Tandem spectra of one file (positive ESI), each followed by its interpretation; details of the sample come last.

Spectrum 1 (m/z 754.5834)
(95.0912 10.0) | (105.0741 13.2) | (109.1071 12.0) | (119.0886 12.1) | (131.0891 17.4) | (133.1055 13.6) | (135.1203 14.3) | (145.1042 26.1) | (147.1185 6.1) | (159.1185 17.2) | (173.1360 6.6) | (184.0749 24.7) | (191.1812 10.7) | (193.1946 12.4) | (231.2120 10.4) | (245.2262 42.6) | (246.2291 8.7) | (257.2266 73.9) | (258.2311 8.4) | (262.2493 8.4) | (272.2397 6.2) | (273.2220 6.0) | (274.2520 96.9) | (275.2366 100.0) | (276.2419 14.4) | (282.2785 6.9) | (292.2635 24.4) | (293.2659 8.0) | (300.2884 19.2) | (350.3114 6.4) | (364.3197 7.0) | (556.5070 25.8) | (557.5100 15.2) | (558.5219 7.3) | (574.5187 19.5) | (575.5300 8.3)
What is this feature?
Ion C43H80NO9+, likely [M+H]+ of C43H79NO9; structure open. Likely class: Sphingolipids. (p = 0.98). tR 511 s.
Peak assignments: 147.1185: C11H15+; 159.1185: C12H15+; 184.0749: C9H12O4+•; 191.1812: C14H23+; 231.2120: C17H27+; 245.2262: C18H29+; 257.2266: C19H29+; 272.2397: C19H30N+; 273.2220: C19H29O+; 275.2366: C19H31O+; 292.2635: C19H34NO+; 557.5100: C41H65+

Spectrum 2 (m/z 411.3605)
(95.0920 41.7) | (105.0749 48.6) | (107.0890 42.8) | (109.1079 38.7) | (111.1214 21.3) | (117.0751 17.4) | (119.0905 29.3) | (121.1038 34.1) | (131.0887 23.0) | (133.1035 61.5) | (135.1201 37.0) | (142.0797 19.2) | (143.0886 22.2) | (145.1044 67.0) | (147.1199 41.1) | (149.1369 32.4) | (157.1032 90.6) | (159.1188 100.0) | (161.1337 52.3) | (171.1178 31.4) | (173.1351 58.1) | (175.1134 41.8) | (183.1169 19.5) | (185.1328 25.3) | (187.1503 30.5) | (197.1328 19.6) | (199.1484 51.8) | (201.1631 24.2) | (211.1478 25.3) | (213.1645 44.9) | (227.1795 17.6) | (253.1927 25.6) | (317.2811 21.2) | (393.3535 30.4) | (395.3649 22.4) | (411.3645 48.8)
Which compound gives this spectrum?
Composition C29H47O+; not identified further. A better scan would help confirm this. Much of the strong signal is not assigned to this ion. tR 513 s.

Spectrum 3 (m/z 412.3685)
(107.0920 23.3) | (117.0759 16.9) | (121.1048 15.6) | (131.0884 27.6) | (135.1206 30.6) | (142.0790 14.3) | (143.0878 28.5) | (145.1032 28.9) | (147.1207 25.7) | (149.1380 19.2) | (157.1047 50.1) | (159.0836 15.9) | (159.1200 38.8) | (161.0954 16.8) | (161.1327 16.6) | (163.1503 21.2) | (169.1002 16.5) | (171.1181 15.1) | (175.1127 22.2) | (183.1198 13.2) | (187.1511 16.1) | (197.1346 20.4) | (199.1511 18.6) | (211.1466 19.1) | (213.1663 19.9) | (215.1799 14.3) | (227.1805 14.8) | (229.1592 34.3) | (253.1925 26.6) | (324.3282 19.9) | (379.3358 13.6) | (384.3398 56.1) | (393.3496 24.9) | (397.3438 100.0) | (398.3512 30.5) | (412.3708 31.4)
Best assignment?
Mass differences fit C2H4 to 384.3398. Low-mass fragments fit 171.1181 C13H15+, 161.1327 C12H17+. No confident formula. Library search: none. tR 525 s.

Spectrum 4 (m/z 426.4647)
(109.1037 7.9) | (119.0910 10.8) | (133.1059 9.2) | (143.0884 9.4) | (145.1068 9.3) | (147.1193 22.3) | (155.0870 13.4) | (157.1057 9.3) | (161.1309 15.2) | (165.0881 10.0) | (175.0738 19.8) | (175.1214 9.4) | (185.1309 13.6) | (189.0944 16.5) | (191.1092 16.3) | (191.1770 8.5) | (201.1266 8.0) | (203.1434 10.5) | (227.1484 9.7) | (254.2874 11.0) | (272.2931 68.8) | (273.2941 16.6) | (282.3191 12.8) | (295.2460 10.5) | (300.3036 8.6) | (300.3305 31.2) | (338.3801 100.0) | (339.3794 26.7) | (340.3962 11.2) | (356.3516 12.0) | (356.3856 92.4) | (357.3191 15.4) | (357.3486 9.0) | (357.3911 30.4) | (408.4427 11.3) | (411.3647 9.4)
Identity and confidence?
Tentative composition C28H60NO+. A better scan would help confirm this. tR 531 s.

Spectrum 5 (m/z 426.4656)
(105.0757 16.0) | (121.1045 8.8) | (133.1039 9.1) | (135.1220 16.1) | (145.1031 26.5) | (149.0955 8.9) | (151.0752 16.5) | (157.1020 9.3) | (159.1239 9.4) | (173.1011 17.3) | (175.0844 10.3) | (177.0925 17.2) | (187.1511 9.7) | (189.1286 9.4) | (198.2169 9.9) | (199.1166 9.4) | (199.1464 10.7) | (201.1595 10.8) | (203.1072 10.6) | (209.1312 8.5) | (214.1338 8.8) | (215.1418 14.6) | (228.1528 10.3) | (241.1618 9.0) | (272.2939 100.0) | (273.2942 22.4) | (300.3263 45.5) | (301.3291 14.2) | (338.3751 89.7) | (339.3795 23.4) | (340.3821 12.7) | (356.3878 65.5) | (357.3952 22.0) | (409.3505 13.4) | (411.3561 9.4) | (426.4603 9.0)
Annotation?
Tentative composition C28H60NO+. tR 533 s.

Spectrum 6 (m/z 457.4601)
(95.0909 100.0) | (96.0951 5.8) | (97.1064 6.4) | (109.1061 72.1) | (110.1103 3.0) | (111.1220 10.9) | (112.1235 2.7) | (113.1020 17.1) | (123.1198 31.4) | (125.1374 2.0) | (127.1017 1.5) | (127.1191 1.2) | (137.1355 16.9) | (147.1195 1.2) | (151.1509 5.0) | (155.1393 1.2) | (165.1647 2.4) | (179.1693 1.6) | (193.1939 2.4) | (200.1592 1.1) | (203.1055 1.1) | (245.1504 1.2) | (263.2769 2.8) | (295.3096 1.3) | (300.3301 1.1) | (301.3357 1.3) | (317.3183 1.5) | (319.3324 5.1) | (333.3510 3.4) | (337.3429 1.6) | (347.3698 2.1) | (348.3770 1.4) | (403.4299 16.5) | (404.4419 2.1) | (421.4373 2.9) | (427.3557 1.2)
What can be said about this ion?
Ion C29H61O3+, likely [M+H]+ of C29H60O3; structure open. Much of the strong signal is not assigned to this ion. tR 536 s.

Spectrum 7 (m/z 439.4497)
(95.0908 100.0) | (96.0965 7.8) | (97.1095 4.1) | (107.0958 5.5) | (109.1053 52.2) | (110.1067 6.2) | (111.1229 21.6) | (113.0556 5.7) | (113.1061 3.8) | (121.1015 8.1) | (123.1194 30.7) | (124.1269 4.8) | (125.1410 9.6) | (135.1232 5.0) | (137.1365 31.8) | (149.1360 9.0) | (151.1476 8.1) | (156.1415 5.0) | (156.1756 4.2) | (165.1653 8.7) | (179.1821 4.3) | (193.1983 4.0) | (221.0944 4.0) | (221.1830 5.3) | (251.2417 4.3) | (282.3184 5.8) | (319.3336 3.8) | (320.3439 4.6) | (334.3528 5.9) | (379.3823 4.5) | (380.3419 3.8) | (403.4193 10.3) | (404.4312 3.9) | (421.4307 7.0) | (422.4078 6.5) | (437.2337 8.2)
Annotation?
Tentative composition C29H59O2+. Much of the strong signal is not assigned to this ion. tR 540 s.

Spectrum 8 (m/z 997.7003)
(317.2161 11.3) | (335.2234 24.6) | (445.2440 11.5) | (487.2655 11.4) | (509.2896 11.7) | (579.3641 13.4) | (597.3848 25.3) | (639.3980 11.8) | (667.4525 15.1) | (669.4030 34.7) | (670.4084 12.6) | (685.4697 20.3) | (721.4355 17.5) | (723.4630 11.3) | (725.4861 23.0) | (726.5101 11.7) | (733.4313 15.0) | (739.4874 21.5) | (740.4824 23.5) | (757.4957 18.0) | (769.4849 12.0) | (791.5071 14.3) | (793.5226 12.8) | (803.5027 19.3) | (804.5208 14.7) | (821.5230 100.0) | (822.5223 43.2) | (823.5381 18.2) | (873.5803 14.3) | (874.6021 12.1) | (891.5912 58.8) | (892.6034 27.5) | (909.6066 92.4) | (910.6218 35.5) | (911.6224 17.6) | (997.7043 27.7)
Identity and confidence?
Tentative composition C61H99NaO7P+. This ion alone may not settle the call. tR 548 s.

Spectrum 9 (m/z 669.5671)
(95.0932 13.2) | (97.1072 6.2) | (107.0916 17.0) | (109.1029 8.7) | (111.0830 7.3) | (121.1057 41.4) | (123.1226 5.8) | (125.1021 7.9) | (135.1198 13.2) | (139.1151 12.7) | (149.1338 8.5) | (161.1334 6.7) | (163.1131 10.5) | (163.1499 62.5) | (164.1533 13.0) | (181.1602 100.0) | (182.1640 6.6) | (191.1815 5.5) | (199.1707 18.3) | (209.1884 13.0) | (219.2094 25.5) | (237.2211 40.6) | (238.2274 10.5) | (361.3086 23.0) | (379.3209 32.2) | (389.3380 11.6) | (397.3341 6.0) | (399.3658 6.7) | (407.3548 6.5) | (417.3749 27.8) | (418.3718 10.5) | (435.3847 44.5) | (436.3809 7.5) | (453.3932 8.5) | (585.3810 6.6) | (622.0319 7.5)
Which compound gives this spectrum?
Low-mass fragments fit 163.1499 C12H19+, 163.1131 C11H15O+, 161.1334 C12H17+, 149.1338 C11H17+. No confident formula. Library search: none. tR 550 s.

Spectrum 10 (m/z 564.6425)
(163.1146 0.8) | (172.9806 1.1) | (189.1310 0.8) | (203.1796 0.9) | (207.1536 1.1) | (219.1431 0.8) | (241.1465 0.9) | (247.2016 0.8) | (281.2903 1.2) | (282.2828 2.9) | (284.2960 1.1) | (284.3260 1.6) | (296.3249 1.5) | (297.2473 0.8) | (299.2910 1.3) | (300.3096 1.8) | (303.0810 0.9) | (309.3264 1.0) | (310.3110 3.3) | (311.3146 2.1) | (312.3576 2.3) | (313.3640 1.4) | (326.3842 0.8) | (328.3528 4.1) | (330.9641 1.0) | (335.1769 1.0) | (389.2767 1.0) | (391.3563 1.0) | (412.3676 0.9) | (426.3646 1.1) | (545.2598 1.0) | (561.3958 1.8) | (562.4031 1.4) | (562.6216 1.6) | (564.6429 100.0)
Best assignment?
Tentative composition C39H82N+. tR 553 s.

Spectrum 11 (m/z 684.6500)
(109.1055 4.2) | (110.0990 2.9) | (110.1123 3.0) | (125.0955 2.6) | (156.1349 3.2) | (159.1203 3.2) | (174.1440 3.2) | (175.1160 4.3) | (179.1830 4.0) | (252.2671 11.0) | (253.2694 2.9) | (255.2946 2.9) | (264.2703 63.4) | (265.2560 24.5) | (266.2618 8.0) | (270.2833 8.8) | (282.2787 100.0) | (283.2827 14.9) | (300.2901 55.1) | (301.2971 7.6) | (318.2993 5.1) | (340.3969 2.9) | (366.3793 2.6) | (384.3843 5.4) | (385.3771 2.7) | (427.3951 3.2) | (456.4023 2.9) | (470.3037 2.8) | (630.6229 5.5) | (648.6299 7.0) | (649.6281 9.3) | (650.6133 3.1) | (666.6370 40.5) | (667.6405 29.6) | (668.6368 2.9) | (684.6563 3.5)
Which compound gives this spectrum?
Composition C42H86NO5+; not identified further. A better scan would help confirm this. tR 554 s.

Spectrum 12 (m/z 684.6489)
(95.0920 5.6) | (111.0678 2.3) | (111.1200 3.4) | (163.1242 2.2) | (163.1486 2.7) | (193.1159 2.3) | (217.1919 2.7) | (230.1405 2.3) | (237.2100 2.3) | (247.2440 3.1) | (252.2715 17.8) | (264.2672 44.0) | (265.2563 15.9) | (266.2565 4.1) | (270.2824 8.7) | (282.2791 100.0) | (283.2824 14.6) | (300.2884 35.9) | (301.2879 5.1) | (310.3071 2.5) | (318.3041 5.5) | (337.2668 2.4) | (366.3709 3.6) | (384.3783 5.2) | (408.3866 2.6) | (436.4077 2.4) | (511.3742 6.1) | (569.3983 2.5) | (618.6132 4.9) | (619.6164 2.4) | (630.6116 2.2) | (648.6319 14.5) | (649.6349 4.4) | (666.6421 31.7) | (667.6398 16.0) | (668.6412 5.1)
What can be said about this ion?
Ion C42H86NO5+, likely [M+H]+ of C42H85NO5; structure open. A better scan would help confirm this. (p = 0.91). tR 555 s.
Peak assignments: 252.2715: C17H34N+; 270.2824: C17H36NO+; 282.2791: C18H36NO+; 318.3041: C18H40NO3+; 648.6319: C42H82NO3+; 666.6421: C42H84NO4+

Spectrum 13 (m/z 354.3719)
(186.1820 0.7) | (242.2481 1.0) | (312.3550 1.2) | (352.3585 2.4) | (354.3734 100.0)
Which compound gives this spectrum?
Ion C23H48NO+, likely [M+H]+ of C23H47NO; structure open. tR 560 s.

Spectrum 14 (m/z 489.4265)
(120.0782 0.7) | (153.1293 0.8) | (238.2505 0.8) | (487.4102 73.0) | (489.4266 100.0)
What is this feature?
Tentative composition C30H58NaO3+. This ion alone may not settle the call. tR 563 s.

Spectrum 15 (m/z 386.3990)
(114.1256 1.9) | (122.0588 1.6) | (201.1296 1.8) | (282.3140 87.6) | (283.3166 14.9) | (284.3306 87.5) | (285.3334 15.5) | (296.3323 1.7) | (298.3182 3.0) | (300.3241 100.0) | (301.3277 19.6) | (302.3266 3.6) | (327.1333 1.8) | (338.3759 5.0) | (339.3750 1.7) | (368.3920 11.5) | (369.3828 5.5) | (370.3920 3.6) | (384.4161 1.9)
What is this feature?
Tentative composition C24H52NO2+. This ion alone may not settle the call. tR 565 s.

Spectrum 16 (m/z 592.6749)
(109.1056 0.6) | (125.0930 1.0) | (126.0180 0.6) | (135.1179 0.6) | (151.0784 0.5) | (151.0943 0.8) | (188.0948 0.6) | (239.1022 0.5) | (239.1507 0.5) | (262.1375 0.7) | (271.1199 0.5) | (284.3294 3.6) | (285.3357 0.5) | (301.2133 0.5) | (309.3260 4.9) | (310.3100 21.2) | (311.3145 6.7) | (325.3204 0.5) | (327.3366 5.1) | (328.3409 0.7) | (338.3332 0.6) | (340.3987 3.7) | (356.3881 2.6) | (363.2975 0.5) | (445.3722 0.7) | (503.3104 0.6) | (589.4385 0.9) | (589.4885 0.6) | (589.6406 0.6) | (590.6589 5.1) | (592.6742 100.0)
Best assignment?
Tentative composition C41H86N+. tR 566 s.

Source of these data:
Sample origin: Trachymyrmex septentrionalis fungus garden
Mass spectrometer: maXis
Study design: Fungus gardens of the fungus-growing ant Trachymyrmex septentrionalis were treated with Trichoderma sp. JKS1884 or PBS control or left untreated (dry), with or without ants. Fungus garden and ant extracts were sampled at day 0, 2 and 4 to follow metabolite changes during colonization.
Sample: material: fungus garden; time: day 2; treatment: untreated (dry); extract: dichloromethane:methanol 2:1
Study: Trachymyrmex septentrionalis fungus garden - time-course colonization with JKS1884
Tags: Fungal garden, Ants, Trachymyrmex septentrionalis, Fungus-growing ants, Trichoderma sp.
